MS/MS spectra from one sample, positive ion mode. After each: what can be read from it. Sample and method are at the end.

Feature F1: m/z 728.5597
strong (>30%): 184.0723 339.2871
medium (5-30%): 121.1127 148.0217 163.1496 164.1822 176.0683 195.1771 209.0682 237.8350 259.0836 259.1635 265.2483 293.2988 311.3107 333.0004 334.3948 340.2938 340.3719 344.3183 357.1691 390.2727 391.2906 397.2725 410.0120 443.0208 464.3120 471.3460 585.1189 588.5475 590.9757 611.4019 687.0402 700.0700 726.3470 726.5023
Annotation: Ion formula probably C41H79NO7P+. Likely class: Glycerophospholipids. Retention 7.9 min.

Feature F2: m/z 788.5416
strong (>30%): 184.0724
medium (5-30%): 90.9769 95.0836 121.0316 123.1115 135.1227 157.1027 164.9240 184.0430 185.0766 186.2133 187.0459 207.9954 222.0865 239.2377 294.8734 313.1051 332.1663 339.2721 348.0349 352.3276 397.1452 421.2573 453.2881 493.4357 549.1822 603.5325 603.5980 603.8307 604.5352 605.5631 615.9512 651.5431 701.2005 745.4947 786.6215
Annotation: A weak lead: PS 36:2, C42H78NO10P, [M+H]+. Retention 8.1 min.

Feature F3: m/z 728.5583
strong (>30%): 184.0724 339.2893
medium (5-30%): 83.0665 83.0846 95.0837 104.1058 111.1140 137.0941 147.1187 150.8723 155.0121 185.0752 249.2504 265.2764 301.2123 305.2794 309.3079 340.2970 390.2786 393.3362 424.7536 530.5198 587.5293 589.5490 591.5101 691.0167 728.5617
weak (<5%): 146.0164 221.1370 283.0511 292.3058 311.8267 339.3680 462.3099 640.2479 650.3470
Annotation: Main product ions: 393.3362 C25H45O3+, 339.2893 C21H39O3+, 184.0724 C5H15NO4P+. Ion formula probably C41H79NO7P+. Retention 8.4 min.

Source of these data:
Mass spectrometer: maXis
This injection: run type: blank; method: extraction methanol-water (1:1); C18 positive ESI
Study: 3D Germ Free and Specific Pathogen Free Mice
Tags: mouse
Accession: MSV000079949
